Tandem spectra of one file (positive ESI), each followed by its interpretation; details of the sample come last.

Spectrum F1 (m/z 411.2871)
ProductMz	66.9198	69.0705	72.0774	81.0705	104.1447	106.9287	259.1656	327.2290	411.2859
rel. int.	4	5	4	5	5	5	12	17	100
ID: Ion formula probably C25H40NaO3+. A better scan would help confirm this. tR 7.3 min.

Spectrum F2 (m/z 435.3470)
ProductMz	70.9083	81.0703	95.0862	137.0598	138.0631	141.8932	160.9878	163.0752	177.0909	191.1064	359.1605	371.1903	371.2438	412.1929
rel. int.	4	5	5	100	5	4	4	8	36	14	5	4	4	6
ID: C27H47O4+; most likely C27H46O4 as [M+H]+. No structure assigned. tR 7.2 min.
Fragment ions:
  81.0703 C6H9+
  95.0862 C7H11+
  137.0598 C8H9O2+
  163.0752 C10H11O2+
  177.0909 C11H13O2+
  191.1064 C12H15O2+
Structure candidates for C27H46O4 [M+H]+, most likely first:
  [16]-Gingerol, CCCCCCCCCCCCCCCC(O)CC(=O)CCc1ccc(O)c(OC)c1, p=35%
  Cc1cc(O)cc2c1OC(C)(CCCC(C)CCCC(C)CCCC(CO)CO)CC2, p=5%
  not listed, p=60%

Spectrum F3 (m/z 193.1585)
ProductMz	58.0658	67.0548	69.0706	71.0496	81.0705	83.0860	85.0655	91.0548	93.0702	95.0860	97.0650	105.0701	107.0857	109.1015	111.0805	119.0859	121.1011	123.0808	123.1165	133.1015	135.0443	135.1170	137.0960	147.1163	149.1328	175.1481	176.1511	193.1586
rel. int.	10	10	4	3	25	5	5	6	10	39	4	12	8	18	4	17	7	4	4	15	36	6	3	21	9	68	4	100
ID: C13H21O+; most likely C13H20O as [M+H]+. No structure assigned. tR 7.5 min.
Fragment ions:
  67.0548 C5H7+
  69.0706 C5H9+
  71.0496 C4H7O+
  81.0705 C6H9+
  83.0860 C6H11+
  85.0655 C5H9O+
  91.0548 C7H7+
  93.0702 C7H9+
  95.0860 C7H11+ (C6H10O lost)
  97.0650 C6H9O+ (C7H12 lost)
  105.0701 C8H9+ (C5H12O lost)
  107.0857 C8H11+ (C5H10O lost)
  109.1015 C8H13+ (C5H8O lost)
  111.0805 C7H11O+ (C6H10 lost)
  119.0859 C9H11+ (C4H10O lost)
  121.1011 C9H13+ (C4H8O lost)
  123.0808 C8H11O+ (C5H10 lost)
  123.1165 C9H15+ (C4H6O lost)
  133.1015 C10H13+ (C3H8O lost)
  135.1170 C10H15+ (C3H6O lost)
  137.0960 C9H13O+ (C4H8 lost)
  147.1163 C11H15+ (C2H6O lost)
  149.1328 C11H17+ (C2H4O lost)
  175.1481 C13H19+ (H2O lost)
  193.1586 C13H21O+ (precursor)

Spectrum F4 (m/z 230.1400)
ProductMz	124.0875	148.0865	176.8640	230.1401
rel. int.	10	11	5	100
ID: The ion is C12H16N5+. A better scan would help confirm this. tR 7.1 min.
Fragment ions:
  124.0875 C6H10N3+
  148.0865 C8H10N3+ (C4H6N2 lost)
  230.1401 C12H16N5+ (precursor)

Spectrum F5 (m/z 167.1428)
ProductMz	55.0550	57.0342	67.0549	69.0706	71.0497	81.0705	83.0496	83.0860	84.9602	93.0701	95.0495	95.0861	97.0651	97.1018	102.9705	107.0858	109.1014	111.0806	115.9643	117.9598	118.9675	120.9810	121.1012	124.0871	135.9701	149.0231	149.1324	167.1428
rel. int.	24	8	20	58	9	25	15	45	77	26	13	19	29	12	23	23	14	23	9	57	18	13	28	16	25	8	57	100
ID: The ion is C11H19O+. tR 7.5 min.
Fragment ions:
  55.0550 C4H7+
  57.0342 C3H5O+
  67.0549 C5H7+
  69.0706 C5H9+ (C6H10O lost)
  71.0497 C4H7O+ (C7H12 lost)
  81.0705 C6H9+ (C5H10O lost)
  83.0496 C5H7O+ (C6H12 lost)
  83.0860 C6H11+ (C5H8O lost)
  93.0701 C7H9+ (C4H10O lost)
  95.0495 C6H7O+ (C5H12 lost)
  95.0861 C7H11+ (C4H8O lost)
  97.0651 C6H9O+ (C5H10 lost)
  97.1018 C7H13+ (C4H6O lost)
  107.0858 C8H11+ (C3H8O lost)
  109.1014 C8H13+ (C3H6O lost)
  111.0806 C7H11O+ (C4H8 lost)
  121.1012 C9H13+ (C2H6O lost)
  149.1324 C11H17+ (H2O lost)
  167.1428 C11H19O+ (precursor)

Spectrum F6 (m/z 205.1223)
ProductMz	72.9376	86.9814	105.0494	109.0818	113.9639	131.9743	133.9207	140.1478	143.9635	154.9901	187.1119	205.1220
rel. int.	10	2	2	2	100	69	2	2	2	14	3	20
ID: Reads as inorganic or metal-containing ion. tR 7.4 min.

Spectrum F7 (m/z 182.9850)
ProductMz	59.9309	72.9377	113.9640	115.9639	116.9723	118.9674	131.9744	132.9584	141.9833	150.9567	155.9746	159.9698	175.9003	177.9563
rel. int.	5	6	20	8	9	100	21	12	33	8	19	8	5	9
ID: Reads as inorganic or metal-containing ion. tR 7.3 min.

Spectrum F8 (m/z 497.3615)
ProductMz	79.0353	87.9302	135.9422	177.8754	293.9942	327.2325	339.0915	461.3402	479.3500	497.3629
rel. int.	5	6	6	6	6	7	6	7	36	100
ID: Ion formula probably C32H49O4+. tR 7.3 min.

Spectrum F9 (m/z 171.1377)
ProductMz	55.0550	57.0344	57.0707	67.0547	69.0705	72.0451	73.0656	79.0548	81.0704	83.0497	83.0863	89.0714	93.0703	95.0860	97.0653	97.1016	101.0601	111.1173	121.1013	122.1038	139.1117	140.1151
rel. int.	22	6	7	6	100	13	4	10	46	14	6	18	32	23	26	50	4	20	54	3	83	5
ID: Tentatively the lipid FA 9:1 methyl ester (C10H18O2, [M+H]+). tR 7.5 min.
Fragment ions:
  55.0550 C4H7+
  57.0344 C3H5O+
  57.0707 C4H9+
  67.0547 C5H7+
  69.0705 C5H9+
  79.0548 C6H7+ (C4H12O2 lost)
  81.0704 C6H9+ (C4H10O2 lost)
  83.0497 C5H7O+ (C5H12O lost)
  83.0863 C6H11+ (C4H8O2 lost)
  93.0703 C7H9+ (C3H10O2 lost)
  95.0860 C7H11+ (C3H8O2 lost)
  97.0653 C6H9O+ (C4H10O lost)
  97.1016 C7H13+ (C3H6O2 lost)
  101.0601 C5H9O2+ (C5H10 lost)
  111.1173 C8H15+ (C2H4O2 lost)
  121.1013 C9H13+ (CH6O2 lost)
  139.1117 C9H15O+ (CH4O lost)

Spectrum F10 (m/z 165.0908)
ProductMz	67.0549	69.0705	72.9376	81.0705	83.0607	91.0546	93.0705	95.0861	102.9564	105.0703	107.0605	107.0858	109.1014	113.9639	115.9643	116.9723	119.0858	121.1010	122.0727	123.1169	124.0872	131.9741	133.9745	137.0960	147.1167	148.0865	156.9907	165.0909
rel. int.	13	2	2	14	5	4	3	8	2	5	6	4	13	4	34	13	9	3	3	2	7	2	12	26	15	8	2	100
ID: C10H13O2+; most likely C10H12O2 as [M+H]+. No structure assigned. tR 7.2 min.

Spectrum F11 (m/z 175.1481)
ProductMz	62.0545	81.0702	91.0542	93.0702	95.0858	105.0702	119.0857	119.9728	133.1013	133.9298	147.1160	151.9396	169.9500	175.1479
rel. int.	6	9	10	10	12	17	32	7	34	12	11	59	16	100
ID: The ion is C13H19+. tR 7.5 min.
Fragment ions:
  81.0702 C6H9+ (C7H10 lost)
  91.0542 C7H7+ (C6H12 lost)
  93.0702 C7H9+ (C6H10 lost)
  95.0858 C7H11+ (C6H8 lost)
  105.0702 C8H9+ (C5H10 lost)
  119.0857 C9H11+ (C4H8 lost)
  133.1013 C10H13+ (C3H6 lost)
  175.1479 C13H19+ (precursor)

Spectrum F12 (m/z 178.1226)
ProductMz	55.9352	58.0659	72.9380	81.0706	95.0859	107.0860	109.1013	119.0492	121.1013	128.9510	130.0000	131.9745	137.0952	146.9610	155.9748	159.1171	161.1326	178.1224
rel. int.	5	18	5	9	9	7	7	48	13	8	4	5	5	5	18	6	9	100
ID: C11H16NO+; most likely C11H16NO as [M]+. No structure assigned. tR 7.2 min.
Fragment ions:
  58.0659 C3H8N+
  81.0706 C6H9+ (C5H7NO lost)
  95.0859 C7H11+ (C4H5NO lost)
  107.0860 C8H11+ (C3H5NO lost)
  109.1013 C8H13+ (C3H3NO lost)
  119.0492 C8H7O+ (C3H9N lost)
  121.1013 C9H13+ (C2H3NO lost)
  137.0952 C9H13O+ (C2H3N lost)
  178.1224 C11H16NO+ (precursor)
Structure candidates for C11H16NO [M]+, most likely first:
  (2-formylphenyl)methyl-trimethylazanium, C[N+](C)(C)Cc1ccccc1C=O, p=35%
  trimethyl(phenacyl)azanium, C[N+](C)(C)CC(=O)c1ccccc1, p=14%
  (3-formylphenyl)methyl-trimethylazanium, C[N+](C)(C)Cc1cccc(C=O)c1, p=12%
  (4-formylphenyl)methyl-trimethylazanium, C[N+](C)(C)Cc1ccc(C=O)cc1, p=10%
  not listed, p=29%

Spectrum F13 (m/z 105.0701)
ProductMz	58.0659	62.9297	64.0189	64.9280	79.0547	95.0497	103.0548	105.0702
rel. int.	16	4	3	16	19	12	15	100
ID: The ion is C8H9+. tR 7.5 min.

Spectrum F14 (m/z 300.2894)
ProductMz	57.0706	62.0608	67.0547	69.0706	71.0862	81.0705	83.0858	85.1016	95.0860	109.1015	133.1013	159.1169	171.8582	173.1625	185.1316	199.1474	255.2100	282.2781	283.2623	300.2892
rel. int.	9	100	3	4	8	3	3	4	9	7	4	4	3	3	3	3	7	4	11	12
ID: [M+H]+ of C18H37NO2; probably Palmitoylethanolamide, CCCCCCCCCCCCCCCC(=O)NCCO or a near isomer. Likely class: Organonitrogen compounds. tR 7.2 min.
Fragment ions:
  57.0706 C4H9+
  62.0608 C2H8NO+
  71.0862 C5H11+
  85.1016 C6H13+
  95.0860 C7H11+
  109.1015 C8H13+
  133.1013 C10H13+
  300.2892 C18H38NO2+ (precursor)
Structure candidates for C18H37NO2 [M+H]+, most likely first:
  Palmitoylethanolamide, CCCCCCCCCCCCCCCC(=O)NCCO, p=87%
  not listed, p=13%

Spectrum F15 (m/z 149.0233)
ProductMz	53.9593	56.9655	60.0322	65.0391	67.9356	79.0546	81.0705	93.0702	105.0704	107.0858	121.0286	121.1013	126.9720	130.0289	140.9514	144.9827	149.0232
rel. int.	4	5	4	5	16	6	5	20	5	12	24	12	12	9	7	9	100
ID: Ion formula probably C8H5O3+. tR 7.3 min.

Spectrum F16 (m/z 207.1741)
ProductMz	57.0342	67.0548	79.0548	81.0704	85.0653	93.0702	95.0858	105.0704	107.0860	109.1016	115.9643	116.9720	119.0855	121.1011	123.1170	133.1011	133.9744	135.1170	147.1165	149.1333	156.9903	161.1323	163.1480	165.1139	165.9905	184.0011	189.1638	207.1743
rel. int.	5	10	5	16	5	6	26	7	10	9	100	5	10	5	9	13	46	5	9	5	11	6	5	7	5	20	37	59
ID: C14H23O+; most likely C14H22O as [M+H]+. No structure assigned. tR 7.5 min.

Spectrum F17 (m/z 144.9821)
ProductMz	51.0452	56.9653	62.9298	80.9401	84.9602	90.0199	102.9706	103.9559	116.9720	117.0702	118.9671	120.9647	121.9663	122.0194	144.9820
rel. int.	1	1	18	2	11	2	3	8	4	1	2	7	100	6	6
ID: Reads as inorganic or metal-containing ion. tR 7.3 min.

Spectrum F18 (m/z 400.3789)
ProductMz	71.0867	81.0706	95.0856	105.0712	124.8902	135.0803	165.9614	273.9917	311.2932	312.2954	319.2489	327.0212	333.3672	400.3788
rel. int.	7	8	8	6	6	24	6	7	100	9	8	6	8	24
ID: The ion is C24H50NO3+. A better scan would help confirm this. tR 7.6 min.

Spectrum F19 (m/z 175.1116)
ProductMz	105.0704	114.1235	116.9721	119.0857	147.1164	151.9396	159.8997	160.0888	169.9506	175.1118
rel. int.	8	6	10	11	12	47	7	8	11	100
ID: Ion formula probably C12H15O+. tR 7.4 min.

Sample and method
Organism: Rattus norvegicus
Acquired on: Q Exactive
This injection: strain: Sprague Dawley; time: time point 2; latitude and longitude as deposited: 42.06 N, 87.67 W; method: C18 reverse phase, positive mode, Q Exactive; treatment: control diet; material: feces; extract: methanol-water methanol-water (1:1)
Title: ONR Primary - Stool and Plasma
